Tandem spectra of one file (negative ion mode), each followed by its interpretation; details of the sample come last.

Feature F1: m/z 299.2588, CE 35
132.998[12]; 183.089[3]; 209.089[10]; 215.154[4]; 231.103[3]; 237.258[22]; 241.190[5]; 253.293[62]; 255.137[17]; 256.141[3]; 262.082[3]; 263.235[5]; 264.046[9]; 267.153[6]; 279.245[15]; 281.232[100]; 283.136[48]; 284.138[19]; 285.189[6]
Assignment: Best ion formula, uncertain: C18H35O3-. Much of the strong signal is not assigned to this ion. Observed at 92.3 min.

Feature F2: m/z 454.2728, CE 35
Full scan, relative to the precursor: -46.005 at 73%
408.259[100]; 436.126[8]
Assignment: Best ion formula, uncertain: C26H36N3O4-. Much of the strong signal is not assigned to this ion. Observed at 92.3 min.

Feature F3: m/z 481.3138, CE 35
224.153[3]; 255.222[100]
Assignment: Best ion formula, uncertain: C23H47NO7P-. The selected precursor is its M+1 isotope peak. The spectrum may be mixed. Observed at 93.3 min.

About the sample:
Listed for the study as a whole: Petroselinum crispum, blank sample
Instrument: LTQ-FT (Thermo Fisher Scientific)
Sample: organism: Petroselinum crispum; cultivar: Paramount; tissue: root
Dataset: LC-MS analysis of parsley
